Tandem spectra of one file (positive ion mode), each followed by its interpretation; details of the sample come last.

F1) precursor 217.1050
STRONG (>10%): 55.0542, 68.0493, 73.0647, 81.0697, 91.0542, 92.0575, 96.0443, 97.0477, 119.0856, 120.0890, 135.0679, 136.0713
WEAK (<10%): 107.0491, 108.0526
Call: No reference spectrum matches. Formula: undetermined. Fragments with one fitting formula: 119.0856 C9H11+, 96.0443 C5H6NO+, 91.0542 C7H7+, 81.0697 C6H9+, 73.0647 C4H9O+, 68.0493 C4H6N+, 55.0542 C4H7+. Possible markers: 91.0542 (benzyl or tropylium). Observed at 9.9 min.

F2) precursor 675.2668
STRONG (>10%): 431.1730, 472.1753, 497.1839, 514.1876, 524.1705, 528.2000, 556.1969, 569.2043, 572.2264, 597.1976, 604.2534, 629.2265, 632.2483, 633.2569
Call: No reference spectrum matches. Ranked ion formulas (unconfirmed): C35H39N4O10+ (score 0.10, explains 97%). Neutral losses: C2H2O to 633.2569. Observed at 8.8 min.

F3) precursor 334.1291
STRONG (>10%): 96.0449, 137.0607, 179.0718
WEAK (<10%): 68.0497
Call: Ion C17H20NO6+, likely [M+H]+ of C17H19NO6; structure open. This scan alone may not settle the call. Observed at 7.3 min.
Possible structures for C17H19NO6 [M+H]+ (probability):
  COc1cc(C(=O)CC(=O)N2CCC=CC2=O)cc(OC)c1OC (in silico), p=0.15
  none of these, p=0.85
Fragment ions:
  68.0497 = C4H6N+
  96.0449 = C5H6NO+

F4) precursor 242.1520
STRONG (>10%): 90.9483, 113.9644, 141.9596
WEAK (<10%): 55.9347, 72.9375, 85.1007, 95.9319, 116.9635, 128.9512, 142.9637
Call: The ion is C14H21NNaO+. Another ion of the same compound would help confirm this. Some main peaks are unassigned, so the spectrum may be mixed. Observed at 10.3 min.

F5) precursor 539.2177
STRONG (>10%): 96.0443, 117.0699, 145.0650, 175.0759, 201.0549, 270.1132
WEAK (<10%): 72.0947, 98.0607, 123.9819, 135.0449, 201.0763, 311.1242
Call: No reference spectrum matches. Ranked ion formulas (unconfirmed): C32H31N2O6+ (score 0.25, explains 83%). Fragments with one fitting formula: 117.0699 C9H9+, 96.0443 C5H6NO+. Observed at 9.7 min.

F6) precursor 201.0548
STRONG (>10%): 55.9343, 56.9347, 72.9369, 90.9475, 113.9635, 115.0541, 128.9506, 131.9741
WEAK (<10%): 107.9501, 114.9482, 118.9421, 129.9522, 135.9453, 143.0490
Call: Likely inorganic or metal-containing ion. Observed at 8.8 min.

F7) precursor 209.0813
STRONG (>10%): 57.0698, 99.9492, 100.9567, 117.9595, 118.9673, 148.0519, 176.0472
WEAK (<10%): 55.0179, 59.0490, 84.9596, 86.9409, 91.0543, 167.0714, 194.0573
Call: Ion formula probably C11H13O4+. Some main peaks are unassigned, so the spectrum may be mixed. Observed at 9.3 min.

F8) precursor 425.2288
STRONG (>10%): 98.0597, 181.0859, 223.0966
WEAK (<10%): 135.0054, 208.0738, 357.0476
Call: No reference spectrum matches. Ranked ion formulas (unconfirmed): C21H33N2O7+ (score 0.53, explains 82%). If right, neutral C21H32N2O7, [M+H]+. If C21H33N2O7+: fragment formulas: 223.0966 C12H15O4+, 181.0859 C10H13O3+, 98.0597 C5H8NO+. Observed at 8.2 min.

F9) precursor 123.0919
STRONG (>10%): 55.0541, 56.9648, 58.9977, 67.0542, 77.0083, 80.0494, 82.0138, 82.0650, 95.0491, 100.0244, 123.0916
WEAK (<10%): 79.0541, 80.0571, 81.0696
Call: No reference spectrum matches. Formula: undetermined. Fragments with one fitting formula: 82.0650 C5H8N+, 81.0696 C6H9+, 80.0494 C5H6N+, 79.0541 C6H7+, 67.0542 C5H7+, 55.0541 C4H7+. Observed at 7.8 min.

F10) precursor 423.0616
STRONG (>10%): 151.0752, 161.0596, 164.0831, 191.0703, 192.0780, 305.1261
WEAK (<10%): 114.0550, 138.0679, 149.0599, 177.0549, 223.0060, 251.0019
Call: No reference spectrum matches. Ranked ion formulas (unconfirmed): C16H20KN2O7S+ (score 0.09, explains 91%). Observed at 8.0 min.

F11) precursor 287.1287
STRONG (>10%): 81.0696, 109.1010, 123.1168, 151.0390, 165.0548
WEAK (<10%): 67.0539, 69.0696, 79.0541, 95.0489, 95.0853, 105.0697, 109.0644, 135.0442, 189.0548
Call: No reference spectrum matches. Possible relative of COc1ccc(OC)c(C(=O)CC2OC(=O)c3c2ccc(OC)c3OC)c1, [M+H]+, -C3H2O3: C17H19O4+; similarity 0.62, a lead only. Ranked ion formulas (unconfirmed): C17H19O4+ (score 0.76, explains 94%). If C17H19O4+: fragment formulas: 189.0548 C11H9O3+, 165.0548 C9H9O3+, 151.0390 C8H7O3+, 135.0442 C8H7O2+, 123.1168 C9H15+, 109.1010 C8H13+, 95.0853 C7H11+, 95.0489 C6H7O+, 81.0696 C6H9+, 67.0539 C5H7+. Observed at 9.2 min.

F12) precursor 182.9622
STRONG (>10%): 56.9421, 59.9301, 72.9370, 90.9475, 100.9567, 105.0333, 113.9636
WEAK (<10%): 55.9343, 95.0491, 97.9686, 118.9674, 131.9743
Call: Likely inorganic or metal-containing ion. Observed at 10.0 min.

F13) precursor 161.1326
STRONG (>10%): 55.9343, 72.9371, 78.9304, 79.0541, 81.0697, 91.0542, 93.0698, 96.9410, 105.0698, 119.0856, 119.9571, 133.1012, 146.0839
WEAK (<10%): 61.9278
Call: Ion formula probably C12H17+. Observed at 8.7 min.
Possible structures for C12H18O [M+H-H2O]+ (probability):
  1-ethenyl-2-methyl-5-prop-1-en-2-ylcyclohex-2-en-1-ol, C=CC1(O)CC(C(=C)C)CC=C1C, p=0.09
  CC1(C)C2CC=C(C3(O)CC3)C1C2, p=0.09
  3-(6,6-dimethyl-2-bicyclo[3.1.1]hept-2-enyl)prop-2-en-1-ol, CC1(C)C2CC=C(C=CCO)C1C2, p=0.03
  none of these, p=0.79
Fragment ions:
  79.0541 = C6H7+ loss of C6H10
  81.0697 = C6H9+ loss of C6H8
  91.0542 = C7H7+ loss of C5H10
  93.0698 = C7H9+ loss of C5H8
  105.0698 = C8H9+ loss of C4H8
  119.0856 = C9H11+ loss of C3H6
  133.1012 = C10H13+ loss of C2H4

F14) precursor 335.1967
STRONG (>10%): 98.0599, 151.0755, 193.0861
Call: Ion C18H27N2O4+, likely [M+H]+ of C18H26N2O4; structure open. Observed at 8.0 min.
Fragment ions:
  98.0599 = C5H8NO+
  151.0755 = C9H11O2+
  193.0861 = C11H13O3+

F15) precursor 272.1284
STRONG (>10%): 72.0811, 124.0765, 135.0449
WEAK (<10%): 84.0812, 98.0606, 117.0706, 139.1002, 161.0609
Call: [M+H]+ of C16H17NO3; best candidate, uncertain: Piperyline, O=C(C=CC=Cc1ccc2c(c1)OCO2)N1CCCC1. This scan alone may not settle the call. Observed at 8.5 min.
Possible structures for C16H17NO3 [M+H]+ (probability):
  Piperyline, O=C(C=CC=Cc1ccc2c(c1)OCO2)N1CCCC1, p=0.62
  none of these, p=0.38
Fragment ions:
  72.0811 = C4H10N+
  98.0606 = C5H8NO+
  124.0765 = C7H10NO+
  135.0449 = C8H7O2+

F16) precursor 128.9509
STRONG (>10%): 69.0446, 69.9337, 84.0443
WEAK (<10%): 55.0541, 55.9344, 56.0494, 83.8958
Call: Ion formula probably C2H3Cl2O2+. The call may need more than this one scan. Some main peaks are unassigned, so the spectrum may be mixed. Observed at 9.1 min.

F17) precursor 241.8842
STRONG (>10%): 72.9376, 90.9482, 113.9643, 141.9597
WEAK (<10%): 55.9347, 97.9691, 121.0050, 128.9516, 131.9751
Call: Likely inorganic or metal-containing ion. Observed at 8.7 min.

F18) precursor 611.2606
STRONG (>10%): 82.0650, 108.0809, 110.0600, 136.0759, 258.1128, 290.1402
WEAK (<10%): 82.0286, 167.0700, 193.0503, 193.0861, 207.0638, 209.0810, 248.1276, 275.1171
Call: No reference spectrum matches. Ranked ion formulas (unconfirmed): C32H39N2O10+ (score 0.17, explains 88%). Fragments with one fitting formula: 136.0759 C8H10NO+, 110.0600 C6H8NO+, 108.0809 C7H10N+, 82.0650 C5H8N+, 82.0286 C4H4NO+. Possible markers: 136.0759 (tyrosine immonium). Observed at 9.1 min.

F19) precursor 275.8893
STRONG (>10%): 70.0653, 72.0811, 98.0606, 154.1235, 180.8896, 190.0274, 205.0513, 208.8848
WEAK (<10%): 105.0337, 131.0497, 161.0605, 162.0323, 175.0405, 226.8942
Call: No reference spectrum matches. Formula: undetermined. Fragments with one fitting formula: 72.0811 C4H10N+, 70.0653 C4H8N+. Possible markers: 70.0653 (proline immonium). Observed at 8.9 min.

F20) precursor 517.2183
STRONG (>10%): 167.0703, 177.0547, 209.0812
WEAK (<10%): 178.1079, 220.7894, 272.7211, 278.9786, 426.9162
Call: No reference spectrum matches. Ranked ion formulas (unconfirmed): C26H33N2O9+ (score 0.38, explains 76%). Observed at 9.4 min.

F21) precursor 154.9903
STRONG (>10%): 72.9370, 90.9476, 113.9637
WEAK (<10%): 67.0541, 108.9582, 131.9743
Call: Likely inorganic or metal-containing ion. Observed at 10.0 min.

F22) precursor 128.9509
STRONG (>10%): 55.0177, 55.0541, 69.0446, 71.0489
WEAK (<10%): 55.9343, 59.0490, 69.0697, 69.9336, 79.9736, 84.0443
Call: Ion formula probably C2H3Cl2O2+. The call may need more than this one scan. Some main peaks are unassigned, so the spectrum may be mixed. Observed at 10.2 min.

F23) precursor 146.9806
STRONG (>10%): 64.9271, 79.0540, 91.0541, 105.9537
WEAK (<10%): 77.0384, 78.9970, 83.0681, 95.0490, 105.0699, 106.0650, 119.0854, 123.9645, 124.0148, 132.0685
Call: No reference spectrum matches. Formula: undetermined. Observed at 8.9 min.

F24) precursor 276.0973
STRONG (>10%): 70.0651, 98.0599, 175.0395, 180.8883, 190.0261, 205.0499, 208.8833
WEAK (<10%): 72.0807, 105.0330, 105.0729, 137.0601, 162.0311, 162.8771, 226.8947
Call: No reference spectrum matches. Ranked ion formulas (unconfirmed): C13H14N3O4+ (score 0.18, explains 62%). Fragments with one fitting formula: 137.0601 C8H9O2+, 98.0599 C5H8NO+, 72.0807 C4H10N+, 70.0651 C4H8N+. Observed at 7.4 min.

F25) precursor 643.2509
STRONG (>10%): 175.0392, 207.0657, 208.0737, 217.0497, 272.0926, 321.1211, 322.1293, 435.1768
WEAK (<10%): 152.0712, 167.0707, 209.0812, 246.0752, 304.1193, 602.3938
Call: Possibly a dimer of the ion at 322.1293. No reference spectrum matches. Ranked ion formulas (unconfirmed): C32H39N2O12+ (score 0.21, explains 85%). Fragments with one fitting formula: 167.0707 C9H11O3+. Observed at 8.4 min.

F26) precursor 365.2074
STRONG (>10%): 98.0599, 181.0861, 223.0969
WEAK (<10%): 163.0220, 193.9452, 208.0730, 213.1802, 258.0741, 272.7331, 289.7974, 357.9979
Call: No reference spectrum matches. Ranked ion formulas (unconfirmed): C19H29N2O5+ (score 0.67, explains 66%). If right, neutral C19H28N2O5, [M+H]+. If C19H29N2O5+: fragment formulas: 223.0969 C12H15O4+, 181.0861 C10H13O3+, 98.0599 C5H8NO+. Observed at 8.0 min.

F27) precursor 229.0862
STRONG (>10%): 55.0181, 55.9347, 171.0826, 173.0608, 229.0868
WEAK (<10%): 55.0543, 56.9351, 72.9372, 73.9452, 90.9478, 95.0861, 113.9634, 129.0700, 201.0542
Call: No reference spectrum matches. Ranked ion formulas (unconfirmed): C14H13O3+ (score 0.83, explains 46%). If C14H13O3+: assigned ions: 201.0542 C12H9O3+, 129.0700 C10H9+, 55.0543 C4H7+, 55.0181 C3H3O+. Observed at 9.6 min.

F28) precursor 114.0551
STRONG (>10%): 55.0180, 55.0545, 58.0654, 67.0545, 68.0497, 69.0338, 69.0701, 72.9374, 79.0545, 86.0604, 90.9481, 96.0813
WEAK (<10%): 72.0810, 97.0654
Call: Ion formula probably C5H8NO2+. Some main peaks are unassigned, so the spectrum may be mixed. Observed at 8.8 min.

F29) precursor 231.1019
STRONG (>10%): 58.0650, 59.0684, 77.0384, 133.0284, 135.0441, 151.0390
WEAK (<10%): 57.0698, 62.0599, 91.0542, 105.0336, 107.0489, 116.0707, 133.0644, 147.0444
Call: Ion formula probably C14H15O3+. Some main peaks are unassigned, so the spectrum may be mixed. Observed at 9.6 min.

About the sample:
Source: Piper
Instrument: Orbitrap ID-X
Preparation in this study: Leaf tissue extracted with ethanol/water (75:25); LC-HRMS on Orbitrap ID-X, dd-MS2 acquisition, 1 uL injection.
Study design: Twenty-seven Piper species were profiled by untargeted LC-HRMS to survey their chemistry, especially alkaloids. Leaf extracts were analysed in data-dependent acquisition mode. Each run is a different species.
This injection: material: leaf; extract: ethanol/water 75:25; method: LC-HRMS Orbitrap ID-X, dd-MS2, 1 uL injection
Study: Piper Plants LC-HRMS Screening
